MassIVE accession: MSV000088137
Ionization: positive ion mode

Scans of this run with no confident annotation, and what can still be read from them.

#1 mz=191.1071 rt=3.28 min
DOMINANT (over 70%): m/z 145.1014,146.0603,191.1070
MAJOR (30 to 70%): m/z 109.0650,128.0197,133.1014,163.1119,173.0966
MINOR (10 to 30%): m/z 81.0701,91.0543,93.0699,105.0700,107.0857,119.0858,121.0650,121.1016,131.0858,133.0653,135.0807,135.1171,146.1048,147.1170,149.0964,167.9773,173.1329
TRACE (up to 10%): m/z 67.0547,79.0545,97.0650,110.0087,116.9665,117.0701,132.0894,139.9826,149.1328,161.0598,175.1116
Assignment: Precursor loses H2O to 173.0966, CO to 163.1119, CH2O2 to 145.1014, C2H4O2 to 131.0858. Composition C12H15O2+; not identified further. Estimated probability 0.99.

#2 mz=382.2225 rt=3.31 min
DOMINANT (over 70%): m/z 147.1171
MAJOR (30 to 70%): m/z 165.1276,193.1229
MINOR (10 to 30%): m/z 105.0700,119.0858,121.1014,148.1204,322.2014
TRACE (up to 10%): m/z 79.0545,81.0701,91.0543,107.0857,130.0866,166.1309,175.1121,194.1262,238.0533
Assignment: Precursor loses C2H4O2 to 322.2014. C20H32NO6+; most likely C20H31NO6 as [M+H]+. No structure assigned. Estimated probability 0.89.

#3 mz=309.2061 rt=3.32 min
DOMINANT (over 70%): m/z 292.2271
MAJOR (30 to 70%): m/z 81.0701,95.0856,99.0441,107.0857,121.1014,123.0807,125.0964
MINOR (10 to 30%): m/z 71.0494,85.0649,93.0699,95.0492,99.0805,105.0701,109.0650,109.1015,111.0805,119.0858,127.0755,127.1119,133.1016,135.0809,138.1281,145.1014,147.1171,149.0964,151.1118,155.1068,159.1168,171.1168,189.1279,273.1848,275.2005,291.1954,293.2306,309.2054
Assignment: Precursor loses H2O to 291.1954, 2 H2O to 273.1848. Composition C18H29O4+; not identified further. Estimated probability 1.00.

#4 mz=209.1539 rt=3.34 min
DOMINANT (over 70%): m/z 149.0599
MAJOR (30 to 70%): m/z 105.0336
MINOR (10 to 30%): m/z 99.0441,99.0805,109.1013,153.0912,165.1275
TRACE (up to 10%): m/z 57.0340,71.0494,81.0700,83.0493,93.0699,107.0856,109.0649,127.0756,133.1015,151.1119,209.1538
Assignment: Precursor loses C4H8 to 153.0912. C13H21O2+; most likely C13H20O2 as [M+H]+. No structure assigned. Estimated probability 0.89.

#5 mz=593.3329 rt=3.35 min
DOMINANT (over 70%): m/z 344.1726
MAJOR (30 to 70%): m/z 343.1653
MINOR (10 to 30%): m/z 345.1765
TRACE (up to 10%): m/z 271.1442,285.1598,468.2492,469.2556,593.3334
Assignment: C33H45N4O6+; most likely C33H44N4O6 as [M+H]+. No structure assigned. Class: Tetrapyrroles and derivatives. Estimated probability 0.74.
Candidates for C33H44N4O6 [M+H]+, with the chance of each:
- 0.16 CCC1=C(C)C(Cc2[nH]c(C=C3N=C(CC4NC(=O)C(C)C4CC)C(C)=C3CCC(=O)O)c(CCC(=O)O)c2C)NC1=O (in silico)
- 0.84 other

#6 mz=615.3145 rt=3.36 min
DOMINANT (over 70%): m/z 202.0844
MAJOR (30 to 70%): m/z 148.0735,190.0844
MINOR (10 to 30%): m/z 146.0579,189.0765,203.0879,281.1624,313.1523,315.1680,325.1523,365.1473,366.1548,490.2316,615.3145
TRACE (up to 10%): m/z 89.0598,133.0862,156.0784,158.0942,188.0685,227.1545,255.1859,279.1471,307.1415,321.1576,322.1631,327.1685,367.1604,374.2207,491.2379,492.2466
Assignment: Tentatively Urobilinogen, CCC1=C(C)C(Cc2[nH]c(Cc3[nH]c(CC4NC(=O)C(C)=C4CC)c(C)c3CCC(=O)O)c(CCC(=O)O)c2C)NC1=O (C33H44N4O6, [M+Na]+). Class: Tetrapyrroles and derivatives. Estimated probability 0.63.
Candidates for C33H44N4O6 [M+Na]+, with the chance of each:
- 0.63 Urobilinogen, CCC1=C(C)C(Cc2[nH]c(Cc3[nH]c(CC4NC(=O)C(C)=C4CC)c(C)c3CCC(=O)O)c(CCC(=O)O)c2C)NC1=O
- 0.04 CCC1=C(C)C(Cc2[nH]c(Cc3[nH]c(CC4NC(=O)C(CC)=C4C)c(C)c3CCC(=O)O)c(CCC(=O)O)c2C)NC1=O
- 0.33 other

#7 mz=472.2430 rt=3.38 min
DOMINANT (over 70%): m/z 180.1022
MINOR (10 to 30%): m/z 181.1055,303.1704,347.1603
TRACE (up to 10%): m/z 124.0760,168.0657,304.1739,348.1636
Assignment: Low-mass fragments fit 168.0657 C8H10NO3+, 124.0760 C7H10NO+.

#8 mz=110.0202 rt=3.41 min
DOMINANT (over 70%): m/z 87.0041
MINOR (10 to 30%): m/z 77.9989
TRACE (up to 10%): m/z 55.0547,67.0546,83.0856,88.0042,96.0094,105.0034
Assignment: Reads as magnesium adduct ion (MgC2H4N3O+). A better scan would help confirm this. Estimated probability 0.89.

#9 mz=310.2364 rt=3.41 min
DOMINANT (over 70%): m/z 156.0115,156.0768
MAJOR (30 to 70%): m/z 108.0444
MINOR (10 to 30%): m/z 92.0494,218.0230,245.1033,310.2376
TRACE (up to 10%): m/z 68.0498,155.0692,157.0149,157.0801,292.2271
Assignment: Low-mass fragments fit 108.0444 C6H6NO+, 92.0494 C6H6N+.

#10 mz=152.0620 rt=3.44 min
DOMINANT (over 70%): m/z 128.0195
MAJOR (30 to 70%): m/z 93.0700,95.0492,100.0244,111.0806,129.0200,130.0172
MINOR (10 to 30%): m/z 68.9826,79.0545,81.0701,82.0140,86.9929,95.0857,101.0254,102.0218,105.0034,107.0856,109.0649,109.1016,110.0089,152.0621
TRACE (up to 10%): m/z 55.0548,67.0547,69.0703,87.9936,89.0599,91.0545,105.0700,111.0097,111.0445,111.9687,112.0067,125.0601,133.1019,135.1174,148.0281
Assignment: Low-mass fragments fit 89.0599 C4H9O2+.

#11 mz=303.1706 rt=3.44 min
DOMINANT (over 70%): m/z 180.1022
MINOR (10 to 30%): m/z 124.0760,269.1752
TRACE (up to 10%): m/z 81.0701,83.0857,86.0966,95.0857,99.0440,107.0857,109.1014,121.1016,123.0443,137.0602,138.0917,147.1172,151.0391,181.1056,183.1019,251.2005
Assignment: Ion formula probably C17H23N2O3+. Estimated probability 0.73.

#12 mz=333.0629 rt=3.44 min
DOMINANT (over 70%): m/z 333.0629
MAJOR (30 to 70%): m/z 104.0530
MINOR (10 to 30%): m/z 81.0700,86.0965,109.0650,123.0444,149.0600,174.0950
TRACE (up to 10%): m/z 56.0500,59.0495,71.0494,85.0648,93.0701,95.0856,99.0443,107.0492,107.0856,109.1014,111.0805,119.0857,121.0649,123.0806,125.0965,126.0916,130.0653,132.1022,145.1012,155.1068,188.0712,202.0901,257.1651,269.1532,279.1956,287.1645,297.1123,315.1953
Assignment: Tentatively Sulfadimethoxine, COc1cc(NS(=O)(=O)c2ccc(N)cc2)nc(OC)n1 (C12H14N4O4S, [M+Na]+). Class: Benzene and substituted derivatives. This ion alone may not settle the call. Estimated probability 0.65.

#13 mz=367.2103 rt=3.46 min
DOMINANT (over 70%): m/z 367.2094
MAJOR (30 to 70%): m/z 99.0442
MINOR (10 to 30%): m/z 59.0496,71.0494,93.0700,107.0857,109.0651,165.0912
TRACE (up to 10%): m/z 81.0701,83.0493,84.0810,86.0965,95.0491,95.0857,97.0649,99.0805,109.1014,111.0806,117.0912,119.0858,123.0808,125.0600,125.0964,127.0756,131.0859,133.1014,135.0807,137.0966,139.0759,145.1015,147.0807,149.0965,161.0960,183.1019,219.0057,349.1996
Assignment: Precursor loses H2O to 349.1996. Low-mass fragments fit 109.0651 C7H9O+, 107.0857 C8H11+, 99.0442 C5H7O2+, 71.0494 C4H7O+, 59.0496 C3H7O+. Formula candidates: C19H28N4NaO2+ 0.11.

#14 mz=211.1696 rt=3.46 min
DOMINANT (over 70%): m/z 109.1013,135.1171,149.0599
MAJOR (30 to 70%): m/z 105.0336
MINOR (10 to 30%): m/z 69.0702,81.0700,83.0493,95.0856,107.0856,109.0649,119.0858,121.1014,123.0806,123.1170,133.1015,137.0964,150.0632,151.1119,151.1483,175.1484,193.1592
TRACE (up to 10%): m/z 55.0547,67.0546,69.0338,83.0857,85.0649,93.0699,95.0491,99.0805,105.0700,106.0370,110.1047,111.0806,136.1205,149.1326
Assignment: Precursor loses H2O to 193.1592, 2 H2O to 175.1484, C2H4O2 to 151.1483. C13H23O2+; most likely C13H22O2 as [M+H]+. No structure assigned. Estimated probability 0.98.

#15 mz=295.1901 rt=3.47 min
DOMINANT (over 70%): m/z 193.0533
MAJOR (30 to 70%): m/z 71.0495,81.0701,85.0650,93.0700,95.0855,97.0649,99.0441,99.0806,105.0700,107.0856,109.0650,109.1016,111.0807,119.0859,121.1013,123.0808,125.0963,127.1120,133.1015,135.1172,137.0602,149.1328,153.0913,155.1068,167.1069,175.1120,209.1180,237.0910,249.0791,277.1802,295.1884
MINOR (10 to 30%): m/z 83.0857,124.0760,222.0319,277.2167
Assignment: Precursor loses H2O to 277.1802, C6H10O4 to 149.1328. Composition C17H27O4+; not identified further. Estimated probability 1.00.

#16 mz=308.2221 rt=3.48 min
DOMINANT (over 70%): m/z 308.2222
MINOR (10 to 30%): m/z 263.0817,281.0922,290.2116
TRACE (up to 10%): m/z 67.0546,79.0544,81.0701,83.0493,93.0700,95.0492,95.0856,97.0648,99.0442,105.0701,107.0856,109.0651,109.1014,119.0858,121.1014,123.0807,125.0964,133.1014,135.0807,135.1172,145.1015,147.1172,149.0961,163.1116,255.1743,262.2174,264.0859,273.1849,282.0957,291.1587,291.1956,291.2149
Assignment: Precursor loses NH3 to 291.1956, H2O to 290.2116. Composition C18H30NO3+; not identified further.
